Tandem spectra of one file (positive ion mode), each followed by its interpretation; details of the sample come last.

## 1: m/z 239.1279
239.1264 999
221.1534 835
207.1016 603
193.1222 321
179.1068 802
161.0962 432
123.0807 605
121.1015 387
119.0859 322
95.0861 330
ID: Neutral losses: CH4O to 207.1016, CH2O2 to 193.1222, C2H4O2 to 179.1068. By mass alone: 119.0859 C9H11+, 95.0861 C7H11+. It comes off at 522 s.

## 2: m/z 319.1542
319.1542 999 precursor
301.1799 412
301.1436 415 C18H21O4+ (H2O lost)
287.1285 331 C17H19O4+ (CH4O lost)
273.1486 366 C17H21O3+ (CH2O2 lost)
259.1324 519
241.1234 330 C16H17O2+ (C2H6O3 lost)
213.1274 361 C15H17O+ (C3H6O4 lost)
199.1116 341 C14H15O+ (C4H8O4 lost)
185.1327 336 C14H17+ (C4H6O5 lost)
ID: Ion formula C18H23O5+; adduct and structure open. It comes off at 523 s.

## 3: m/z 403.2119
385.2057 848
343.1546 936 C20H23O5+ (C3H8O lost)
297.1484 820 C19H21O3+ (C4H10O3 lost)
135.0804 824 C9H11O+
133.1013 989
121.1018 921
107.0861 999 C8H11+
95.0861 949 C7H11+
95.0497 836 C6H7O+
81.0708 874 C6H9+
ID: Ion C23H31O6+, likely [M+H]+ of C23H30O6; structure open. It comes off at 524 s.

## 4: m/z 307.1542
307.1538 999 precursor
275.1282 333 C16H19O4+ (CH4O lost)
247.1325 518
229.1223 429 C15H17O2+ (C2H6O3 lost)
215.1066 370 C14H15O2+ (C3H8O3 lost)
187.1118 452 C13H15O+ (C4H8O4 lost)
173.0961 351 C12H13O+ (C5H10O4 lost)
159.1171 339 C12H15+ (C5H8O5 lost)
107.0861 346 C8H11+
95.0861 330 C7H11+
ID: Ion formula C17H23O5+; adduct and structure open. It comes off at 525 s.

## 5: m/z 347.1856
347.1854 967 precursor
329.1749 560 C20H25O4+ (H2O lost)
287.1648 389 C18H23O3+ (C2H4O2 lost)
287.1281 411 C17H19O4+ (C3H8O lost)
269.1530 383
194.0849 797
176.0741 999
110.0605 403
107.0860 409 C8H11+
91.0548 396 C7H7+
ID: Ion formula C20H27O5+; adduct and structure open. It comes off at 526 s.

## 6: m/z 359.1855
359.1855 999 precursor
341.1744 529
313.1802 419 C20H25O3+ (CH2O2 lost)
299.1643 386 C19H23O3+ (C2H4O2 lost)
299.1280 411 C18H19O4+ (C3H8O lost)
225.1285 380 C16H17O+ (C5H10O4 lost)
211.1125 365 C15H15O+ (C6H12O4 lost)
119.0859 431 C9H11+
109.0653 372 C7H9O+
107.0860 417 C8H11+
ID: Ion formula C21H27O5+; adduct and structure open. It comes off at 527 s.
Possible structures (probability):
  COC1C23OC2CC2C4=C(CCC2(C)C3=CC2OC21C(C)C)C(=O)OC4 as [M+H]+ (0.08)
  picrasin B, COC1=C(C)C2CC(=O)OC3CC4C(C)CC(O)C(=O)C4(C)C(C1=O)C32C as [M+H-H2O]+ (0.05)
  none of these (0.87)

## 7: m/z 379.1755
379.1747 999 precursor
361.1637 437
319.1545 451 C18H23O5+ (C2H4O2 lost)
301.1434 623 C18H21O4+ (C2H6O3 lost)
287.1286 511 C17H19O4+ (C3H8O3 lost)
259.1324 484
241.1220 433
123.0805 472
119.0858 482 C9H11+
95.0862 465 C7H11+
ID: Ion C20H27O7+, likely [M+H]+ of C20H26O7; structure open. It comes off at 528 s.

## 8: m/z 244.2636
244.2635 999 precursor
212.1644 249
167.1432 44
166.1590 46
149.1325 100
85.1018 63 C6H13+ (C9H21NO lost)
83.0863 46 C6H11+ (C9H23NO lost)
71.0864 122 C5H11+ (C10H23NO lost)
62.0610 251 C2H8NO+ (C13H26 lost)
57.0708 164 C4H9+ (C11H25NO lost)
ID: Ion C15H34NO+, likely [M+H]+ of C15H33NO; structure open. It comes off at 531 s.

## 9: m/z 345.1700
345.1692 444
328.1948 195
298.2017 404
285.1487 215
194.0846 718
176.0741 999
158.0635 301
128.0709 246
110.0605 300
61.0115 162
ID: Ion formula C20H25O5+; adduct and structure open. Some main peaks are unassigned, so the spectrum may be mixed. It comes off at 532 s.

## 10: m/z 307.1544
307.1548 999 precursor
289.1807 301
275.1292 354 C16H19O4+ (CH4O lost)
247.1320 495
233.1168 297
229.1227 430 C15H17O2+ (C2H6O3 lost)
215.1064 296 C14H15O2+ (C3H8O3 lost)
187.1116 354 C13H15O+ (C4H8O4 lost)
173.0963 319 C12H13O+ (C5H10O4 lost)
145.1012 289 C11H13+ (C6H10O5 lost)
ID: Ion formula C17H23O5+; adduct and structure open. It comes off at 537 s.

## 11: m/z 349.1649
349.1652 999 precursor
331.1917 550
331.1549 662 C19H23O5+ (H2O lost)
317.1399 585 C18H21O5+ (CH4O lost)
289.1445 688 C17H21O4+ (C2H4O2 lost)
271.1338 663 C17H19O3+ (C2H6O3 lost)
243.1379 735 C16H19O2+ (C3H6O4 lost)
229.1222 762 C15H17O2+ (C4H8O4 lost)
119.0856 529 C9H11+
81.0706 548 C6H9+
ID: Ion C19H25O6+, likely [M+H]+ of C19H24O6; structure open. It comes off at 537 s.

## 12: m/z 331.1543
331.1541 999 precursor
313.1800 551
294.2428 390
285.1850 363
276.2323 517
271.1693 372
271.1335 458 C17H19O3+ (C2H4O2 lost)
225.1278 346 C16H17O+ (C3H6O4 lost)
211.1127 369 C15H15O+ (C4H8O4 lost)
119.0859 343 C9H11+
ID: Ion C19H23O5+, likely [M+H]+ of C19H22O5; structure open. It comes off at 540 s.

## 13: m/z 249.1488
249.1494 775 precursor
231.1377 255 C15H19O2+ (H2O lost)
207.1377 184 C13H19O2+ (C2H2O lost)
189.1273 296 C13H17O+ (C2H4O2 lost)
189.0909 415 C12H13O2+ (C3H8O lost)
175.1117 196 C12H15O+ (C3H6O2 lost)
161.0963 209 C11H13O+ (C4H8O2 lost)
119.0858 201 C9H11+ (C6H10O3 lost)
95.0497 183 C6H7O+ (C9H14O2 lost)
59.0501 999 C3H7O+ (C12H14O2 lost)
ID: Ion C15H21O3+, likely [M+H]+ of C15H20O3; structure open. It comes off at 541 s.

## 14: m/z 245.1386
199.0962 155 C10H15O4+ (C2H6O lost)
181.0863 317 C10H13O3+ (C2H8O2 lost)
153.0912 999 C9H13O2+ (C3H8O3 lost)
135.0806 246 C9H11O+ (C3H10O4 lost)
125.0965 355 C8H13O+ (C4H8O4 lost)
107.0860 339 C8H11+ (C4H10O5 lost)
93.0706 152 C7H9+ (C5H12O5 lost)
71.0864 220 C5H11+ (C7H10O5 lost)
62.0610 467
57.0709 335 C4H9+ (C8H12O5 lost)
ID: Ion C12H21O5+, likely [M+H]+ of C12H20O5; structure open. It comes off at 541 s.

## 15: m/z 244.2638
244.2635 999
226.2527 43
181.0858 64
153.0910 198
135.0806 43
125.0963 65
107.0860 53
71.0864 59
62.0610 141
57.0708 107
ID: Ion formula C15H34NO+; adduct and structure open. It comes off at 542 s.

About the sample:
Listed for the study as a whole: Synechococcus, environmental samples
Instrument: Q Exactive
Run details: material: marine DOM; method: Neg mode, MS1
Title: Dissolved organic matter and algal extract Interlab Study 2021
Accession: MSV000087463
